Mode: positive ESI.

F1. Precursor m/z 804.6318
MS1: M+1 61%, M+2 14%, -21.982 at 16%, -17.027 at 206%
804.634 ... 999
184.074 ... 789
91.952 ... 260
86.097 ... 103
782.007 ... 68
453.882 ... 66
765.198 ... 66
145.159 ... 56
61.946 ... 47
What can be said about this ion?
A weak lead: PC 37:1, C45H88NO8P, [M+H]+. What was isolated is the M+2 isotope of that ion. It comes off at 796 s. Collision energy 27.5.

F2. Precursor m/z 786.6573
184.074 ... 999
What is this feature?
Likely the lipid SM 40:2;O2 (C45H89N2O6P, [M+H]+). What was isolated is the M+1 isotope of that ion. The spectrum may be mixed. It comes off at 796 s. Collision energy 27.5.

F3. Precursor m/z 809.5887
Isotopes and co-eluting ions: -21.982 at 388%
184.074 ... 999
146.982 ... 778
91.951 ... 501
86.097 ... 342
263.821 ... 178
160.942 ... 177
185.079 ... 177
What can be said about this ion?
Best ion formula, uncertain: C44H84NNaO8P+. What was isolated is the M+1 isotope of that ion. It comes off at 796 s. Collision energy 27.5.

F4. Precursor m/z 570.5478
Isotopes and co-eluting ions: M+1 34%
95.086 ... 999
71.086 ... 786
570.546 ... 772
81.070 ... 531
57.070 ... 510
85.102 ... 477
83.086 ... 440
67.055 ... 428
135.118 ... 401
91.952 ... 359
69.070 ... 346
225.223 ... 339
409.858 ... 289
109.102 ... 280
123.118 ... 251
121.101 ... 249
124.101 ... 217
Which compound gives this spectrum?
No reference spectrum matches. Candidate ion formulas, none certain: C35H72NO4+ (score 0.61, explains 84%). Under C35H72NO4+: main product ions: 225.223 C15H29O+, 135.118 C10H15+, 123.118 C9H15+, 121.101 C9H13+, 109.102 C8H13+, 95.086 C7H11+, 85.102 C6H13+, 83.086 C6H11+, 81.070 C6H9+, 71.086 C5H11+, 69.070 C5H9+, 67.055 C5H7+, 57.070 C4H9+. It comes off at 796 s. Collision energy 27.5.

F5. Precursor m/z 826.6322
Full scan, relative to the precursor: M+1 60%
184.074 ... 999 <C5H15NO4P+>
162.957 ... 114
91.952 ... 110
86.097 ... 60 <C5H12N+>
Annotation?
Best ion formula, uncertain: C47H89NO8P+. This scan alone may not settle the call. It comes off at 797 s. Collision energy 27.5.

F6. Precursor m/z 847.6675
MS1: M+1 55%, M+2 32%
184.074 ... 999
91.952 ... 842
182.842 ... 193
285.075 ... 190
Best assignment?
Best ion formula, uncertain: C50H92N2O6P+. It comes off at 798 s. Collision energy 27.5.

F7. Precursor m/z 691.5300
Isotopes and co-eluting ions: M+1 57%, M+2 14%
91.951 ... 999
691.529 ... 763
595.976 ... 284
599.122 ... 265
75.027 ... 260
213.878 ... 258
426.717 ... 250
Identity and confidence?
Likely inorganic or metal-containing ion. It comes off at 800 s. Collision energy 27.5.

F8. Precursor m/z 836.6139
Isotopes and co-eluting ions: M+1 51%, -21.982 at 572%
146.982 ... 999 <C2H5NaO4P+>
653.550 ... 467
86.097 ... 344 <C5H12N+>
184.074 ... 315
631.564 ... 200
777.544 ... 98 <C43H79NaO8P+ (loss of C3H9N)>
836.611 ... 52 <C46H88NNaO8P+ precursor>
91.949 ... 49
Which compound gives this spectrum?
C46H88NNaO8P+; most likely C46H88NO8P as [M+Na]+. No structure assigned. Likely class: Glycerophospholipids. It comes off at 801 s. Collision energy 27.5.

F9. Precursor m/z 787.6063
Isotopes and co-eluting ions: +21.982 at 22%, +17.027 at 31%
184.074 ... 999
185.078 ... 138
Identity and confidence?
Best ion formula, uncertain: C44H85NO8P+. Likely class: Glycerophospholipids. What was isolated is the M+1 isotope of that ion. It comes off at 801 s. Collision energy 27.5.

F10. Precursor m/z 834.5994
184.074 ... 999 <C5H15NO4P+>
651.588 ... 844 <C41H80O3P+ (loss of C7H5NO5)>
146.982 ... 799
86.097 ... 493 <C5H12N+>
91.954 ... 225
650.581 ... 183
91.948 ... 154
826.693 ... 135
775.576 ... 124
615.155 ... 104
122.867 ... 91
116.981 ... 90 <C3HO5+>
68.992 ... 89
62.887 ... 82
What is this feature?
A weak lead: PC 40:6, C48H84NO8P, [M+H]+. The call may need more than this one scan. The spectrum may be mixed. It comes off at 802 s. Collision energy 27.5.

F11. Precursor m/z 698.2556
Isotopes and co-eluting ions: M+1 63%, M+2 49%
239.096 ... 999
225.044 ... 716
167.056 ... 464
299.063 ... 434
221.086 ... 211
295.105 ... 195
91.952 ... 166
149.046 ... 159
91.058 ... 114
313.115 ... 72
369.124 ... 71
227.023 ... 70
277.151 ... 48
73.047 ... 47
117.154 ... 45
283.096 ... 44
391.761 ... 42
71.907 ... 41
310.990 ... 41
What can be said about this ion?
Likely siloxane background ion. It comes off at 804 s. Collision energy 27.5.

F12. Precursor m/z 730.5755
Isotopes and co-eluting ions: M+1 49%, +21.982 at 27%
57.070 ... 999 <C4H9+>
71.086 ... 890 <C5H11+>
85.102 ... 827 <C6H13+>
91.953 ... 712
91.947 ... 400
57.034 ... 343 <C3H5O+>
589.558 ... 288 <C39H73O3+ (loss of C2H8NO4P)>
231.953 ... 212
65.019 ... 170
74.934 ... 168
83.928 ... 159
Best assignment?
Best ion formula, uncertain: C41H81NO7P+. It comes off at 804 s. Collision energy 27.5.

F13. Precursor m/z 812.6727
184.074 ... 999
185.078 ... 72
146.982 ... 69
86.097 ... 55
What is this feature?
Likely the lipid SM 42:3;O2 (C47H91N2O6P, [M+H]+). What was isolated is the M+1 isotope of that ion. The spectrum may be mixed. It comes off at 805 s. Collision energy 27.5.

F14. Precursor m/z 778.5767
387.292 ... 999 <C25H39O3+>
91.949 ... 426
392.293 ... 327 <C20H43NO4P+>
95.086 ... 275 <C7H11+>
67.055 ... 206 <C5H7+>
179.852 ... 194
What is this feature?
C45H81NO7P+; most likely C45H80NO7P as [M+H]+. No structure assigned. Likely class: Glycerophospholipids. The spectrum may be mixed. It comes off at 805 s. Collision energy 27.5.

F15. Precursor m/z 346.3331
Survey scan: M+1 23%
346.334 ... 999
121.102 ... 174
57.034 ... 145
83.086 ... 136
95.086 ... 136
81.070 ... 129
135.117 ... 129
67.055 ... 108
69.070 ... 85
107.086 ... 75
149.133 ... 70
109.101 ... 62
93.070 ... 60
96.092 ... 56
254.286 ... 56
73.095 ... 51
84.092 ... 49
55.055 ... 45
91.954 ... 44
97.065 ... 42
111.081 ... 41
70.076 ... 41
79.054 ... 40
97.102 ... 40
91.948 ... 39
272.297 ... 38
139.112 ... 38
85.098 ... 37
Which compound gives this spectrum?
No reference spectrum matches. Candidate ion formulas, none certain: C20H44NO3+ (score 0.29, explains 84%). It comes off at 808 s. Collision energy 27.5.

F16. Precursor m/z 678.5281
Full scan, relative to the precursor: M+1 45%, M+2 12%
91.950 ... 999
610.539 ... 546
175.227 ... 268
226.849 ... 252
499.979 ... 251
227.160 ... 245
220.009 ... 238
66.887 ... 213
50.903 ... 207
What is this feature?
Likely inorganic or metal-containing ion. It comes off at 808 s. Collision energy 27.5.

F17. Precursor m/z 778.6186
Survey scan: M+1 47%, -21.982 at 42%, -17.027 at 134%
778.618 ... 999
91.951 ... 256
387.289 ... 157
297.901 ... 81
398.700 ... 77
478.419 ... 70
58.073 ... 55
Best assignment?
Best ion formula, uncertain: C43H87NO8P+. What was isolated is the M+2 isotope of that ion. It comes off at 808 s. Collision energy 27.5.

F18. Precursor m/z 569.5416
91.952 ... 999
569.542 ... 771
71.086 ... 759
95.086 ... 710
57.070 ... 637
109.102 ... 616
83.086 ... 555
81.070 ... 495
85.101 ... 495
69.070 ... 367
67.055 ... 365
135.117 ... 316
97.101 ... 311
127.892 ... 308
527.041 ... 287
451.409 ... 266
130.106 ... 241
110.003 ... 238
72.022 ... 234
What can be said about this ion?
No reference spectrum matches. Formula: undetermined. It comes off at 810 s. Collision energy 27.5.

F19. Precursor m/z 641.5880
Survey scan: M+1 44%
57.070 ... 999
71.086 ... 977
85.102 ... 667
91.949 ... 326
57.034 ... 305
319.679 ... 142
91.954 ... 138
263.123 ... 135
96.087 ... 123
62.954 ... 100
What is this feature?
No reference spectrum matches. Candidate ion formulas, none certain: C43H77O3+ (score 0.43, explains 59%). It comes off at 812 s. Collision energy 27.5.

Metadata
MS platform: Thermo Q Exactive Orbitrap
Run type: pooled QC
Run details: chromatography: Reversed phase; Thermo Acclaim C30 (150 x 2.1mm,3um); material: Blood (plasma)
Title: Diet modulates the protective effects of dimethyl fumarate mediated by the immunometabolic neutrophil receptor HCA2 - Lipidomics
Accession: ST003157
